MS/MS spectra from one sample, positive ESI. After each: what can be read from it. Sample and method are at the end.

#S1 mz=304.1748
69.0354(5.4),113.0600(100.0) [C6H9O2+ (loss of C8H17NO4)],287.1511(14.9),304.1777(15.0) [precursor]
What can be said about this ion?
Tentatively C=C(C)C(=O)OCCOCCOCCOC(=O)C(=C)C or a related isomer (C14H22O6, [M+NH4]+). Class: Carboxylic acids and derivatives. (p = 0.52). Retention 3.4 min.
Ranked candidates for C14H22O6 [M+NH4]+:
  C=C(C)C(=O)OCCOCCOCCOC(=O)C(=C)C: 0.47
  not listed: 0.53

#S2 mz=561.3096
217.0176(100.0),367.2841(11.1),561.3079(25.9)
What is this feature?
Ranked ion formulas (unconfirmed): C28H51O7P2+ (score 0.47, explains 93%). Retention 3.3 min.

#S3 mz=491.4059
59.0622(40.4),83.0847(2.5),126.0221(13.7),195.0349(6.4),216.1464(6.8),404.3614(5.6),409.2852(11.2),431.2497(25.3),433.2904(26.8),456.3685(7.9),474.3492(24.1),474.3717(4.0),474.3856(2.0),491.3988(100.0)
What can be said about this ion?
Mass differences fit H2O + NH3 to 456.3685. By mass alone: 83.0847 C6H11+. Retention 3.5 min.

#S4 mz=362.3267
57.0722(4.8),71.0868(4.5),95.0860(4.3) [C7H11+],253.2524(27.3) [C17H33O+ (loss of C3H11NO3)],271.2631(6.2) [C17H35O2+ (loss of C3H9NO2)],327.2898(100.0) [C20H39O3+ (loss of H2O + NH3)],345.3004(50.8) [C20H41O4+ (loss of NH3)],362.3267(8.3) [precursor]
What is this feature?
Probably MG 17:0, C20H40O4, as [M+NH4]+. (p = 0.83). Retention 3.2 min.

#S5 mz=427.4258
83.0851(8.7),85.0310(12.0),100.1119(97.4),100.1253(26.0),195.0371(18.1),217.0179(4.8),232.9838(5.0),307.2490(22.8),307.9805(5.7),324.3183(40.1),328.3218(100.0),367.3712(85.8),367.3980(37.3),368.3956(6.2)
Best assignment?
By mass alone: 100.1119 C6H14N+, 83.0851 C6H11+. Retention 3.4 min.

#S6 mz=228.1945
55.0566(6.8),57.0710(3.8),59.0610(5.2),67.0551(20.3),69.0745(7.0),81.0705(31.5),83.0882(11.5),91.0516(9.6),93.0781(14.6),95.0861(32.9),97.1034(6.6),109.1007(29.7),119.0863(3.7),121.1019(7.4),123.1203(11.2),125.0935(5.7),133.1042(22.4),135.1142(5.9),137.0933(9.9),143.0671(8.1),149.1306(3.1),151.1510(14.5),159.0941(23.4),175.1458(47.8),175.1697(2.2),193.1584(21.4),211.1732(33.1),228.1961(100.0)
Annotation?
The ion is C13H26NO2+. A better scan would help confirm this. Retention 3.4 min.

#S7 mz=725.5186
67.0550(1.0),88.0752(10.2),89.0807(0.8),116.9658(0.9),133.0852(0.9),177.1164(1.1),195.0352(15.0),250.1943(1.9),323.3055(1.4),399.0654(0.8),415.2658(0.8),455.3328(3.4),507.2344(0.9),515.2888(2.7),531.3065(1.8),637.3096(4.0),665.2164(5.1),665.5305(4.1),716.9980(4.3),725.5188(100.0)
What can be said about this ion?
By mass alone: 88.0752 C4H10NO+, 67.0550 C5H7+. Retention 3.5 min.

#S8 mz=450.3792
267.2673(6.1),341.3033(45.7),415.3406(100.0) [C24H47O5+ (loss of H2O + NH3)],433.3498(18.1),450.3764(12.6) [precursor]
Best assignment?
Ion formula probably C24H52NO6+. Another ion of the same compound would help confirm this. (p = 0.70). Retention 3.5 min.

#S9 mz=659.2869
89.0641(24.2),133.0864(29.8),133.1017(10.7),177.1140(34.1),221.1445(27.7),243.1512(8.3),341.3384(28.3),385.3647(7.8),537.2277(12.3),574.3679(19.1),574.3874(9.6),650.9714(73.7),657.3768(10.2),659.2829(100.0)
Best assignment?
Ion formula probably C33H50NaO8P2+. Another ion of the same compound would help confirm this. Retention 3.5 min.

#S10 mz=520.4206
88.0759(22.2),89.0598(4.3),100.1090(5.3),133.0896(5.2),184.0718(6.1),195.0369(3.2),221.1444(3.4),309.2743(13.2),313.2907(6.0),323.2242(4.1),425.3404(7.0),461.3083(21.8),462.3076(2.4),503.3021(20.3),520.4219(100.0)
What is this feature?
By mass alone: 89.0598 C4H9O2+, 88.0759 C4H10NO+. Commonly read as 89.0598 (polyethylene glycol unit), though other structures fit. Retention 3.5 min.

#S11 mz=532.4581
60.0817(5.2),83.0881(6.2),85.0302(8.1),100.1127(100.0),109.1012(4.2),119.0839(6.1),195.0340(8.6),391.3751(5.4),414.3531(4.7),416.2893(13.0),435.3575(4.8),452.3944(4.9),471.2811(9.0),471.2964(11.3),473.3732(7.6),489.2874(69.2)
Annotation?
By mass alone: 100.1127 C6H14N+, 60.0817 C3H10N+. Retention 3.5 min.

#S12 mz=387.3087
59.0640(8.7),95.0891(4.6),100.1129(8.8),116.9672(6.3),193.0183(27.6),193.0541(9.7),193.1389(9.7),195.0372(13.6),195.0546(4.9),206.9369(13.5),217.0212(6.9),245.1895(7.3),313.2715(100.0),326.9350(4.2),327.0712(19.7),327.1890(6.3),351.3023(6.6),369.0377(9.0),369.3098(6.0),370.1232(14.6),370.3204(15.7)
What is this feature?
Ion formula probably C22H43O5+. A better scan would help confirm this. Retention 3.5 min.

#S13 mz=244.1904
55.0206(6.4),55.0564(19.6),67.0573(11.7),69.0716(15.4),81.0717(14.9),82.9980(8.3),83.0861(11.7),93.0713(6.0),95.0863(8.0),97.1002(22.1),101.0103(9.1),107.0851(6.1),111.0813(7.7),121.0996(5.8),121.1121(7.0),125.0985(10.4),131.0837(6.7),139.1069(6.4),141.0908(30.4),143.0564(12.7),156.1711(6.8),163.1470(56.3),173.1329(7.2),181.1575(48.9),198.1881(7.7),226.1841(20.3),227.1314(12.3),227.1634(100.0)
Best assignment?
Mass differences fit NH3 to 227.1634. By mass alone: 111.0813 C7H11O+, 95.0863 C7H11+, 83.0861 C6H11+. Retention 3.4 min.

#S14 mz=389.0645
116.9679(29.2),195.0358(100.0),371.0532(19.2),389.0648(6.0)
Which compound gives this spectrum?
Possibly a dimer of the ion at 195.0358. Retention 3.4 min.

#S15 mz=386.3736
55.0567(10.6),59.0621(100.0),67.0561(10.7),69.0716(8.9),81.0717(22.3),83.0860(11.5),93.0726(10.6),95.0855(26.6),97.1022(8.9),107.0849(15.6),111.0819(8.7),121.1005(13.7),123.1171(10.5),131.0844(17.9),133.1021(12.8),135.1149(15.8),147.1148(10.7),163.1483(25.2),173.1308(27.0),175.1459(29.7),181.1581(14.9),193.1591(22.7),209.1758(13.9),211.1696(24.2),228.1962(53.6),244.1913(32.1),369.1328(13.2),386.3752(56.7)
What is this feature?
By mass alone: 163.1483 C12H19+, 133.1021 C10H13+, 123.1171 C9H15+, 121.1005 C9H13+, 107.0849 C8H11+, 97.1022 C7H13+, 95.0855 C7H11+, 83.0860 C6H11+. Retention 3.4 min.

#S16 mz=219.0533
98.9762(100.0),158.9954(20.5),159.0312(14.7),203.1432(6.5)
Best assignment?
Reads as metal adduct ion. (p = 0.60). Retention 3.5 min.

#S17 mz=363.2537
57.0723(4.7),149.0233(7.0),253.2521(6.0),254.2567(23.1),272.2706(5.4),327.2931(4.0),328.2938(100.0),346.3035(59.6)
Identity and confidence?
Ion formula probably C22H35O4+. Much of the strong signal is not assigned to this ion. Retention 3.3 min.

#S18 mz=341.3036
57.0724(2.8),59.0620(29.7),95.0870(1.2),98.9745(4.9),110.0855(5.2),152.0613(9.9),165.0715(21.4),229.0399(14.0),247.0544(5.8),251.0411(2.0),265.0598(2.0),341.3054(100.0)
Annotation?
Ion formula probably C21H41O3+. This spectrum alone may not be enough to confirm it. Retention 3.4 min.

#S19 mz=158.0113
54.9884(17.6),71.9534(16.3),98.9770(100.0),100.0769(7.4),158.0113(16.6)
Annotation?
Reads as inorganic or metal-containing ion. (p = 0.80). Retention 3.4 min.

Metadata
Sample origin: Mus musculus
Study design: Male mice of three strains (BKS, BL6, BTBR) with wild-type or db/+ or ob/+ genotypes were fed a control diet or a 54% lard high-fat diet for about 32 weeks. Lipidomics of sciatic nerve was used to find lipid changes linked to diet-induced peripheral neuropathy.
This injection: strain: BKS (C57BLKS/J); treatment: high-fat diet (54% kcal lard); material: sciatic nerve; time: 36 weeks of age; genotype: db/+ heterozygote; method: QTOF positive mode
Study: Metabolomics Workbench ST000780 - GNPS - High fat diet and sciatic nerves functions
